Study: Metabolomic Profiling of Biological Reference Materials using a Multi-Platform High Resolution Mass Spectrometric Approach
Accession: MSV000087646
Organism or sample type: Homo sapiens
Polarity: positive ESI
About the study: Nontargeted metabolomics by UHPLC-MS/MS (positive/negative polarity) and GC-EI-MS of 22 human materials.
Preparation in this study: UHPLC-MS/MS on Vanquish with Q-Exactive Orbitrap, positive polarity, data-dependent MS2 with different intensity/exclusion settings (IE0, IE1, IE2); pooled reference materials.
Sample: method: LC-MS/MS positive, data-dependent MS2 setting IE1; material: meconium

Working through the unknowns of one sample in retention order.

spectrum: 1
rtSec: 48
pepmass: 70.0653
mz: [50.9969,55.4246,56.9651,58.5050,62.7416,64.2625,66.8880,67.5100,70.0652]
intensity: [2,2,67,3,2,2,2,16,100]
Ion formula C4H8N+; adduct and structure open. This ion alone may not settle the call.

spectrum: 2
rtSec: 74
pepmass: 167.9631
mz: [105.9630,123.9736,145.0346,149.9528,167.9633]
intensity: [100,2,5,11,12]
Likely inorganic or metal-containing ion.

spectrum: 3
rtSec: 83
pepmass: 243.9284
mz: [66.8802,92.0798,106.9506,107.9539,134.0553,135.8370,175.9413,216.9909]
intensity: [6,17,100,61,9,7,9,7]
Likely inorganic or metal-containing ion.

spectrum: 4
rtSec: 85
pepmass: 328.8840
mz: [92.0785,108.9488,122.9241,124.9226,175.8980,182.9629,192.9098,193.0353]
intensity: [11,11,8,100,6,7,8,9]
Likely inorganic or metal-containing ion.

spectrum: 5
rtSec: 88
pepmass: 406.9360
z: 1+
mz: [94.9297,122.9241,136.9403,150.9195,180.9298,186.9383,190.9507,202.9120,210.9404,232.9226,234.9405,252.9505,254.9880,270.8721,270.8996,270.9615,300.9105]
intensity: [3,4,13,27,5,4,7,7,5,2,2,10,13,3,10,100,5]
Likely inorganic or metal-containing ion.

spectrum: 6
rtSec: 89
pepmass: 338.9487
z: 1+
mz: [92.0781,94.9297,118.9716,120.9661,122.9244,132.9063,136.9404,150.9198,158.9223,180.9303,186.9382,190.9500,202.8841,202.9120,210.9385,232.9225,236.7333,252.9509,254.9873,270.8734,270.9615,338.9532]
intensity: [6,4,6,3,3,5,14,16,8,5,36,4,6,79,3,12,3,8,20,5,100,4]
Likely inorganic or metal-containing ion.

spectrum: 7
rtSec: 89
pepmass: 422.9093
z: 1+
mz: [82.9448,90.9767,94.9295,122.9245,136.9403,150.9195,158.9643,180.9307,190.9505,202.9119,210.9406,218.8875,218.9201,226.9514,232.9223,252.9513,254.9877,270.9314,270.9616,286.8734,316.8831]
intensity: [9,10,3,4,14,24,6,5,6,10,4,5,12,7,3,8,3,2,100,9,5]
Likely inorganic or metal-containing ion.

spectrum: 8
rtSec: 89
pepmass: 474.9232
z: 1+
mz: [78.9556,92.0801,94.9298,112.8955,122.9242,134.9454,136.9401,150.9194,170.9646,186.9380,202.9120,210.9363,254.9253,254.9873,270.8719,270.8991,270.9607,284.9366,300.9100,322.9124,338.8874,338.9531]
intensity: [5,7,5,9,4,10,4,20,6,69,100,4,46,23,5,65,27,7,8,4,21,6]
Likely inorganic or metal-containing ion.

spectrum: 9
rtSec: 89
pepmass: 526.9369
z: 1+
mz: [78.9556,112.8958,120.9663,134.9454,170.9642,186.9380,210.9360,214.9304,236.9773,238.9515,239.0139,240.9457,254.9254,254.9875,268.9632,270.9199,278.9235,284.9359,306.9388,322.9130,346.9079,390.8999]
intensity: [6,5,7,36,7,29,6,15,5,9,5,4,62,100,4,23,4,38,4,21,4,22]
Likely inorganic or metal-containing ion.

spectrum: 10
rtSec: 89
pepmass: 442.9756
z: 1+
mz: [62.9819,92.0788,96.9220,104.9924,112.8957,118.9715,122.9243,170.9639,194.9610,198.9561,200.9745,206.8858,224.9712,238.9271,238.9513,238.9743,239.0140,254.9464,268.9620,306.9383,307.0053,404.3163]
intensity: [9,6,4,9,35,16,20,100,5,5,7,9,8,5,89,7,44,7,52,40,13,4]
Likely inorganic or metal-containing ion.

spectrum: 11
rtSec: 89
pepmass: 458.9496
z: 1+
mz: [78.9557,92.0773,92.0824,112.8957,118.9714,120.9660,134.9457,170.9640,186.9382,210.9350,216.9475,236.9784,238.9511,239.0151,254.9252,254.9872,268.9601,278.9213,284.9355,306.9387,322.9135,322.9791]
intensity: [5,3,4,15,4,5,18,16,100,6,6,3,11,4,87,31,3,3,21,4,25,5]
Likely inorganic or metal-containing ion.

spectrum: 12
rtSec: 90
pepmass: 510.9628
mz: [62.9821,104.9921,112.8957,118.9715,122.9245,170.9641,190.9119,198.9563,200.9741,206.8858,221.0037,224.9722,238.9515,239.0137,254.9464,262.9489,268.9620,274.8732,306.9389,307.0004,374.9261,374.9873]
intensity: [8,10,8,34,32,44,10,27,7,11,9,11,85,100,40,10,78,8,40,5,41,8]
Likely inorganic or metal-containing ion.

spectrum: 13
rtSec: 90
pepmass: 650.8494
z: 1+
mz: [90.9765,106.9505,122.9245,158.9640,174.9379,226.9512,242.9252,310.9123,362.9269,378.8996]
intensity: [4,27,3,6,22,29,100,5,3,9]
Likely inorganic or metal-containing ion.

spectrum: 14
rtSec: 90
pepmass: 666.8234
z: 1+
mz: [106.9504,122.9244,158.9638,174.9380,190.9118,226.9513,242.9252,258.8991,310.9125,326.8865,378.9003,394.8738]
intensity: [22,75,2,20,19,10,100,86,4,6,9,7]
Likely inorganic or metal-containing ion.

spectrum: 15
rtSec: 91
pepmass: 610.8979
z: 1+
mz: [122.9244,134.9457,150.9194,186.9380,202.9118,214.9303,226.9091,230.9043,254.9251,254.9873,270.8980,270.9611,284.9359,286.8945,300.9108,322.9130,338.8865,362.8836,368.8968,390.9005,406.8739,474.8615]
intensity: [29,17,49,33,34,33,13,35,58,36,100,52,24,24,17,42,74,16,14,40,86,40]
Likely inorganic or metal-containing ion.

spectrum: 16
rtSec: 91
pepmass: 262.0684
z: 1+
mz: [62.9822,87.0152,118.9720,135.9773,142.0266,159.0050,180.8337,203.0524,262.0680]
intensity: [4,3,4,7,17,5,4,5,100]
Tentative composition C8H17KNO6+. This ion alone may not settle the call.

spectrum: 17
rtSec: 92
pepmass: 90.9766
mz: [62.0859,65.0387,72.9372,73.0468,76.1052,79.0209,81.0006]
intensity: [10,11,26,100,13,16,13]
Likely siloxane background ion.

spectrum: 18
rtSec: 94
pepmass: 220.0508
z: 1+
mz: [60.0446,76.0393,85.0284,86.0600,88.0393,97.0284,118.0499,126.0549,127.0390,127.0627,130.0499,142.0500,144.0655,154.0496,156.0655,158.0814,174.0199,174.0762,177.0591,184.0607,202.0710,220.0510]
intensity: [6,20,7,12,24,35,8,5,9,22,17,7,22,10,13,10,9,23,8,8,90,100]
Fragments with one fitting formula: 174.0762 C7H12NO4+, 158.0814 C7H12NO3+, 156.0655 C7H10NO3+, 144.0655 C6H10NO3+, 142.0500 C6H8NO3+.

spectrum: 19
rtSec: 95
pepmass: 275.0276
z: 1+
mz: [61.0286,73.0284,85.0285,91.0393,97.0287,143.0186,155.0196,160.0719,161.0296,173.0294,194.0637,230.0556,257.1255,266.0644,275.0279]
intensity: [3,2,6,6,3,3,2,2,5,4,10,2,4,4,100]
Fragments with one fitting formula: 97.0287 C5H5O2+, 91.0393 C3H7O3+, 85.0285 C4H5O2+, 73.0284 C3H5O2+, 61.0286 C2H5O2+.

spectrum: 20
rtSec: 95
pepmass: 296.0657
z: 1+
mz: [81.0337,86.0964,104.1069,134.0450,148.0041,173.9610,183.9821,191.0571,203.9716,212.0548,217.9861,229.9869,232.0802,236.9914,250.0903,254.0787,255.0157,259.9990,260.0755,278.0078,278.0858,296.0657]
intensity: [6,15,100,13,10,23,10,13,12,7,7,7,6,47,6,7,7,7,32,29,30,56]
[M+K]+ of C8H20NO6P; best candidate, uncertain: Glycero-3-phosphocholine, C[N+](C)(C)CCOP(=O)([O-])OCC(O)CO.

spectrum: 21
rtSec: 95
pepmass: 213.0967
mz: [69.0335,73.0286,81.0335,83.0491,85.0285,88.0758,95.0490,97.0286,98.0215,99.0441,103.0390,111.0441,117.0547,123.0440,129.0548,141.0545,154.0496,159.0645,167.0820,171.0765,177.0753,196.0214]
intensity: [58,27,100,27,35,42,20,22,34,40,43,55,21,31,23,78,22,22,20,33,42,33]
Precursor loses 2 H2O to 177.0753, 3 H2O to 159.0645. Fragments with one fitting formula: 171.0765 C7H11N2O3+, 154.0496 C7H8NO3+, 88.0758 C4H10NO+.

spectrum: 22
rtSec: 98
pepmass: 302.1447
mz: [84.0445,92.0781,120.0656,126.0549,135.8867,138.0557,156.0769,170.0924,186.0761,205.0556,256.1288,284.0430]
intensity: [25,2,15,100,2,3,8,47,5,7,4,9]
Fragments with one fitting formula: 170.0924 C7H12N3O2+, 156.0769 C6H10N3O2+, 120.0656 C4H10NO3+, 84.0445 C4H6NO+. Possible markers: 84.0445 (glutamate or glutamine fragment).
